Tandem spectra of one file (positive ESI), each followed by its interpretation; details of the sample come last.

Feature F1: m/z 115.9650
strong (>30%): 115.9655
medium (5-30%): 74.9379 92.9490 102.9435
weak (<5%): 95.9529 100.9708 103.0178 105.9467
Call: Likely inorganic or metal-containing ion. (p = 0.80). Observed at 14.7 min.

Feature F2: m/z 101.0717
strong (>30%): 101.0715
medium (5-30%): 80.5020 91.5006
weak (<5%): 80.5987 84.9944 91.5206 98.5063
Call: Ion formula probably C4H9N2O+. This scan alone may not settle the call. Observed at 11.9 min.

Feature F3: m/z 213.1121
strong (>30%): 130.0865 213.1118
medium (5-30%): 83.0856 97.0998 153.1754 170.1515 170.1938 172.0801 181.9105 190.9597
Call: No confident formula. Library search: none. Observed at 12.6 min.

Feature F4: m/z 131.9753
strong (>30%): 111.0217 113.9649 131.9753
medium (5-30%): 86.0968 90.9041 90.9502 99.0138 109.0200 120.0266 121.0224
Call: Mass differences fit H2O to 113.9649. Ion formula probably C3H2NO3S+. Possibly formed in the source. Observed at 14.8 min.

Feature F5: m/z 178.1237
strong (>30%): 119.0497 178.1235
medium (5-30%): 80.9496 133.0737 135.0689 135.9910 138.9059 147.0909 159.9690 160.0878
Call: Mass differences fit C3H9N to 119.0497. Ion formula probably C11H16NO+. This scan alone may not settle the call. Observed at 13.2 min.

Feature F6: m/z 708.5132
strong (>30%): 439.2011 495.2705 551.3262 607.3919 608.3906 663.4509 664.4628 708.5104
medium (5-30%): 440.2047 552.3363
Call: Mass differences fit C2H7N to 663.4509. Formula candidates: C51H66NO+ (66% of fragment height). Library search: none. Observed at 13.4 min.

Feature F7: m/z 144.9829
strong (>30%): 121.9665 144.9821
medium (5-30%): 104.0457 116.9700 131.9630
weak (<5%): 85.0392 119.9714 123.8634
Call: Probably not a sample metabolite as such: iron adduct ion, FeC3H7NO2+. This scan alone may not settle the call. (p = 0.90). Observed at 10.7 min.

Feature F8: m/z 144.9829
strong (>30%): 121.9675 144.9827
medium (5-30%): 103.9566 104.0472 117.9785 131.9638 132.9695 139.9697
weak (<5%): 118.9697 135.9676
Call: Likely inorganic or metal-containing ion. (p = 0.80). Observed at 11.3 min.

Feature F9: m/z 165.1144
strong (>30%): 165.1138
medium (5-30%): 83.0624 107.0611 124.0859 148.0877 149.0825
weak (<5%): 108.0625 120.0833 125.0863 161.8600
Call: Mass differences fit NH3 to 148.0877. Ion formula probably C8H13N4+. This scan alone may not settle the call. Observed at 14.7 min.

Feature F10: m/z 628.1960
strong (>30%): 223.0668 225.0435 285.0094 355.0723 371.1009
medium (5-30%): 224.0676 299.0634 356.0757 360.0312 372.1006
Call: Likely siloxane background ion. This scan alone may not settle the call. (p = 0.93). Observed at 9.3 min.

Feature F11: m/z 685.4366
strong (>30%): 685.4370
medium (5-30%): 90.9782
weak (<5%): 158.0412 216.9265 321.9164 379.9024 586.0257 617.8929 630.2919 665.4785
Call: Ion formula probably C42H63NaO4P+. This ion alone may not settle the call. Observed at 13.3 min.

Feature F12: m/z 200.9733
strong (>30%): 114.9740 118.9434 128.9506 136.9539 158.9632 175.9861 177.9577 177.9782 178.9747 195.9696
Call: Likely inorganic or metal-containing ion. (p = 0.80). Observed at 15.0 min.

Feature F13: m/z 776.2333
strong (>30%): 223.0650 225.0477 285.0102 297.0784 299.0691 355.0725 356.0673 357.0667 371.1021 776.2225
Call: Likely siloxane background ion. This scan alone may not settle the call. (p = 0.93). Observed at 11.3 min.

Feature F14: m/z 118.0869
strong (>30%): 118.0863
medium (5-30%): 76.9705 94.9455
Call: Ion formula probably C5H12NO2+. This scan alone may not settle the call. Observed at 10.5 min.

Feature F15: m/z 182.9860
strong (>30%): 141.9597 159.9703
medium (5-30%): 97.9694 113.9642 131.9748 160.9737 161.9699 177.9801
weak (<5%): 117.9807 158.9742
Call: Likely inorganic or metal-containing ion. (p = 0.80). Observed at 14.8 min.

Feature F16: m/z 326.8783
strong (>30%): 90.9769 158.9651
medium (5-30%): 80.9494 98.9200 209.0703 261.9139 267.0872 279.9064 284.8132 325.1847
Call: Likely inorganic or metal-containing ion. This scan alone may not settle the call. (p = 0.78). Observed at 13.4 min.

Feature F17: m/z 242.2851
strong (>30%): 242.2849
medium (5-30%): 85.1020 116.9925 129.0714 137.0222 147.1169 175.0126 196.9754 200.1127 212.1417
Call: Ion formula probably C16H36N+. Observed at 11.4 min.

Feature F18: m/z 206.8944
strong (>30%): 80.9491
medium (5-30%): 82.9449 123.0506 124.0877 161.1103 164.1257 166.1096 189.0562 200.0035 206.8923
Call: Likely inorganic or metal-containing ion. This scan alone may not settle the call. (p = 0.75). Observed at 14.4 min.

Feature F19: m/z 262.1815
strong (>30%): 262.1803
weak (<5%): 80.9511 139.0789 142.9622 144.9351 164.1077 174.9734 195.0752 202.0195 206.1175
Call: Mass differences fit C4H8 to 206.1175. Ion formula probably C16H24NO2+. This scan alone may not settle the call. Observed at 13.8 min.

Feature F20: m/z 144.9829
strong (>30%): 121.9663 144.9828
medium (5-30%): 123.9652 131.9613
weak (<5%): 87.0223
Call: Likely inorganic or metal-containing ion. This scan alone may not settle the call. (p = 0.67). Observed at 13.5 min.

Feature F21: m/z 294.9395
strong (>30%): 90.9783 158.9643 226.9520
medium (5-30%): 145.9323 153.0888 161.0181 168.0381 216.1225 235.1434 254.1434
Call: Likely inorganic or metal-containing ion. (p = 0.80). Observed at 14.4 min.

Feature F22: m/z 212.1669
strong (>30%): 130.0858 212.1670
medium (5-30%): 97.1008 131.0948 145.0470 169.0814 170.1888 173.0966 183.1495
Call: No confident formula. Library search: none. Observed at 11.2 min.

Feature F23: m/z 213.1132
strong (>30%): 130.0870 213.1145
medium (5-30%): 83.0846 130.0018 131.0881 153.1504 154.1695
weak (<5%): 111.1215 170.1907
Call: No confident formula. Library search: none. Observed at 13.7 min.

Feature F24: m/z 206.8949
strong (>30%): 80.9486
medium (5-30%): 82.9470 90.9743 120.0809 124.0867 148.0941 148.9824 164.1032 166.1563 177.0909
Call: Probably not a sample metabolite as such: salt cluster ion, CHO2Cl2Na4+. This scan alone may not settle the call. (p = 0.90). Observed at 13.8 min.

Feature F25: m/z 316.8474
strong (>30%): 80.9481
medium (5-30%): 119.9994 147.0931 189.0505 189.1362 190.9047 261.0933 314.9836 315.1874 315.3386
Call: Likely inorganic or metal-containing ion. This scan alone may not settle the call. (p = 0.75). Observed at 13.4 min.

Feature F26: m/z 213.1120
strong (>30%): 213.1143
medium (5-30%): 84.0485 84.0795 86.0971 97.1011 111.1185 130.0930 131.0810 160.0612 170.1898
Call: No confident formula. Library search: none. Observed at 11.2 min.

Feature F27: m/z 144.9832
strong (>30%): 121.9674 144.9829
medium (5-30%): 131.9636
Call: Likely inorganic or metal-containing ion. (p = 0.80). Observed at 14.7 min.

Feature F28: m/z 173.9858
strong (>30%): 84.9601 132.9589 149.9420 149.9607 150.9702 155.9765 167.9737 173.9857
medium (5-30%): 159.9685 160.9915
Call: Likely inorganic or metal-containing ion. (p = 0.80). Observed at 14.9 min.

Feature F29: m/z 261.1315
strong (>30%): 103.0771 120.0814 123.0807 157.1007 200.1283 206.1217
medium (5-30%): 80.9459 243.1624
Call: No confident formula. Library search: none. Observed at 9.8 min.

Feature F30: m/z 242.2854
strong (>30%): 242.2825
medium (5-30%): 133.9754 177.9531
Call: Ion formula probably C16H36N+. This scan alone may not settle the call. Observed at 10.3 min.

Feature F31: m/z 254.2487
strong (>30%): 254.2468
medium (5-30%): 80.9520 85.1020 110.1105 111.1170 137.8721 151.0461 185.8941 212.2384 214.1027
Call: Mass differences fit C2H2O to 212.2384. No confident formula. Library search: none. Observed at 13.1 min.

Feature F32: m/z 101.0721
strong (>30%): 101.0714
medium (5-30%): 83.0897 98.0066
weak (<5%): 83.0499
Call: Ion formula probably C4H9N2O+. Observed at 10.8 min.

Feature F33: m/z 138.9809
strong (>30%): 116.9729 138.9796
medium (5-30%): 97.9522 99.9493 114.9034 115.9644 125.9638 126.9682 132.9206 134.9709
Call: Likely inorganic or metal-containing ion. (p = 0.80). Observed at 14.7 min.

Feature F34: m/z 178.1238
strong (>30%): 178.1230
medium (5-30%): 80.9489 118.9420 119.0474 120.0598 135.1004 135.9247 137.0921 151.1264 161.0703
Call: Ion formula probably C11H16NO+. This scan alone may not settle the call. Observed at 9.8 min.

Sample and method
Acquired on: maXis
Run details: run type: pooled QC
Data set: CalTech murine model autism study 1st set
